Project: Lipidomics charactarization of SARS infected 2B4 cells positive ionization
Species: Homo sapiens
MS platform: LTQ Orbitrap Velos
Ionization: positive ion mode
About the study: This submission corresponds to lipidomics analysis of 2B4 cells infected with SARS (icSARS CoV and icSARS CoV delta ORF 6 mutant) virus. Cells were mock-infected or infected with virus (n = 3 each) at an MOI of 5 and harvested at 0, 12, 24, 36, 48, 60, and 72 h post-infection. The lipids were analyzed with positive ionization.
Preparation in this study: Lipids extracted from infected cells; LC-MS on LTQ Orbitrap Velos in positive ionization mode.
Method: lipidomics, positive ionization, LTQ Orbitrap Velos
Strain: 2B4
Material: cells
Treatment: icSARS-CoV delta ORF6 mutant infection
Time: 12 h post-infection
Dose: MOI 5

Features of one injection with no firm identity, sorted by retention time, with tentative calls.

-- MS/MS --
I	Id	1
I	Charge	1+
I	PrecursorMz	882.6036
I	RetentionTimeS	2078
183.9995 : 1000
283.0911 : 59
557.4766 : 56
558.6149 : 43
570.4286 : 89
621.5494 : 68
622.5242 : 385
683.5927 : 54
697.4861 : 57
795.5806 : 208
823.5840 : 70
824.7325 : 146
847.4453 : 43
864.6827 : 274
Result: A weak lead: PC 44:10, C52H84NO8P, [M+H]+. A better scan would help confirm this.
Fragment ions: 183.9995 C3H7NO6P+; 795.5806 C52H77NO5+•

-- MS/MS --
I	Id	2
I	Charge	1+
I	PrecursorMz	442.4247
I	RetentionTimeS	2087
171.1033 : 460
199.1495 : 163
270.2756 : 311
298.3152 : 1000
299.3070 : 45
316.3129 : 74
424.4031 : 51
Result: The ion is C27H56NO3+. A better scan would help confirm this.

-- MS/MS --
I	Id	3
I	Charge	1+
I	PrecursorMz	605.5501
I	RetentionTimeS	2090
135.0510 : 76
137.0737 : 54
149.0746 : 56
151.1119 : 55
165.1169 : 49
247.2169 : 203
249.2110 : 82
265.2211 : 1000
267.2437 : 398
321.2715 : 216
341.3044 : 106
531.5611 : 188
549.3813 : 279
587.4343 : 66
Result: The ion is C39H73O4+. A better scan would help confirm this. Some main peaks are unassigned, so the spectrum may be mixed.

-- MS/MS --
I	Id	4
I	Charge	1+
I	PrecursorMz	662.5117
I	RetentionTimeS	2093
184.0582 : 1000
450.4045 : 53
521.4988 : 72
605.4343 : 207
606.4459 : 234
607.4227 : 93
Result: Best ion formula, uncertain: C36H73NO7P+. A better scan would help confirm this.

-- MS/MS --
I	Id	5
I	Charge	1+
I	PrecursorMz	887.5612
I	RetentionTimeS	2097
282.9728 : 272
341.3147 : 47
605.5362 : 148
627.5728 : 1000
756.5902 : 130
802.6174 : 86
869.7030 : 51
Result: Ion C45H85NaO13P+, likely [M+Na]+ of C45H85O13P; structure open. Class: Glycerophospholipids. A better scan would help confirm this.
Fragment ions: 627.5728 C42H75O3+

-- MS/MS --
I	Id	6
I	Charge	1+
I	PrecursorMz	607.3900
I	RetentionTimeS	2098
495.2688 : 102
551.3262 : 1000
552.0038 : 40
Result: Ion C38H56O4P+, likely [M+H]+ of C38H55O4P; structure open. A better scan would help confirm this.
Chance of each structure for C38H55O4P [M+H]+: 0.11 CC(C)(C)c1ccc(OP(=O)(Oc2ccc(C(C)(C)C)cc2C(C)(C)C)Oc2ccc(C(C)(C)C)cc2C(C)(C)C)cc1 (in silico); 0.03 (2-tert-butylphenyl) bis(2,4-ditert-butylphenyl) phosphate, CC(C)(C)c1ccc(OP(=O)(Oc2ccccc2C(C)(C)C)Oc2ccc(C(C)(C)C)cc2C(C)(C)C)c(C(C)(C)C)c1; 0.86 something else
Fragment ions: 551.3262 C34H48O4P+

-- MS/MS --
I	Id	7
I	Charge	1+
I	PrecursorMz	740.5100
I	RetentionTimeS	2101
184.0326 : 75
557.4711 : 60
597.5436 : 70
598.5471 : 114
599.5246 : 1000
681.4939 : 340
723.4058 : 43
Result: Best ion formula, uncertain: C41H73NO8P+. What was isolated is the M+2 isotope of that ion.

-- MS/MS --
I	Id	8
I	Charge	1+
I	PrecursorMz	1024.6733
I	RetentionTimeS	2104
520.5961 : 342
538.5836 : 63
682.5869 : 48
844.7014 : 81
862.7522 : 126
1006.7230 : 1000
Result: Best ion formula, uncertain: C52H98NO18+. A better scan would help confirm this. Some main peaks are unassigned, so the spectrum may be mixed.

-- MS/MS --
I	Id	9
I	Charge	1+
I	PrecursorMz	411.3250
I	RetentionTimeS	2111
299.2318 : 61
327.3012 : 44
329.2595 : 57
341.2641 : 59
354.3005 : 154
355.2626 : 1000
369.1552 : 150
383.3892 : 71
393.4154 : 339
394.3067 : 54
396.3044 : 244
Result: Best ion formula, uncertain: C28H43O2+.
Fragment ions: 355.2626 C24H35O2+

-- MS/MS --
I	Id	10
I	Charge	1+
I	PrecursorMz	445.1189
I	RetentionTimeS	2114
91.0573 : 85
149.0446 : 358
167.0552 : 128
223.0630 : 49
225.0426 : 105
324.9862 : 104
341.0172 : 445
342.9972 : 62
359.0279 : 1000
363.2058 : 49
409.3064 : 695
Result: Reads as siloxane background ion.

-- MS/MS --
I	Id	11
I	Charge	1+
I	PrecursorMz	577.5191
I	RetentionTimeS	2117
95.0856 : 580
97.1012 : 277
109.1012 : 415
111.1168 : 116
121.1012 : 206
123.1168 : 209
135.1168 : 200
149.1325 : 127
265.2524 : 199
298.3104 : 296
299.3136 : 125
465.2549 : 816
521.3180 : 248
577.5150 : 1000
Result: Best ion formula, uncertain: C37H69O4+.
Fragment ions: 95.0856 C7H11+; 97.1012 C7H13+; 109.1012 C8H13+; 111.1168 C8H15+; 121.1012 C9H13+; 123.1168 C9H15+; 135.1168 C10H15+; 149.1325 C11H17+; 265.2524 C18H33O+; 577.5150 C37H69O4+ precursor

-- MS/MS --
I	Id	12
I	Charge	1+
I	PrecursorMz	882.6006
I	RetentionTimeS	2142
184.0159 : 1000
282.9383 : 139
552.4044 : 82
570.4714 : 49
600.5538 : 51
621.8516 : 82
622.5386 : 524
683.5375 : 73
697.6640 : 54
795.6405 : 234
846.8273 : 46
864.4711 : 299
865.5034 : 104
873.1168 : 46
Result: Best ion formula, uncertain: C52H85NO8P+.
Fragment ions: 184.0159 C7H7NO3P+; 600.5538 C36H74NO5+; 622.5386 C38H72NO5+; 697.6640 C51H85+

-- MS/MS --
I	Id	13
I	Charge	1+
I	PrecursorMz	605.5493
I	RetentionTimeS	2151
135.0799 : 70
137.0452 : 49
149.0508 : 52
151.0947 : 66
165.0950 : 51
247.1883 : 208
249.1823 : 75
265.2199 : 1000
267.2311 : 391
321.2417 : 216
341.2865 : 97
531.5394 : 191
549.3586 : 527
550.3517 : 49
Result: Best ion formula, uncertain: C39H73O4+. A better scan would help confirm this.

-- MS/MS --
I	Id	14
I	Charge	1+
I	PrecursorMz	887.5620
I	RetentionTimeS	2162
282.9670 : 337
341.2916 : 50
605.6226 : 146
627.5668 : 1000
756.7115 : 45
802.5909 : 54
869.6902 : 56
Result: Ion C45H85NaO13P+, likely [M+Na]+ of C45H85O13P; structure open. Class: Glycerophospholipids. A better scan would help confirm this.
Fragment ions: 605.6226 C41H81O2+; 627.5668 C40H76NaO3+

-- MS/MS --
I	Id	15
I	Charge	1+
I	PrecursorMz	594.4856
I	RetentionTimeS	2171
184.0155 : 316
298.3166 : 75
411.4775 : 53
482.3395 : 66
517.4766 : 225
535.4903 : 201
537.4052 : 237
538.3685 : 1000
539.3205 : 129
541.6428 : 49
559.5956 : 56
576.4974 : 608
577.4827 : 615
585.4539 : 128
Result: The ion is C32H69NO6P+. A better scan would help confirm this.
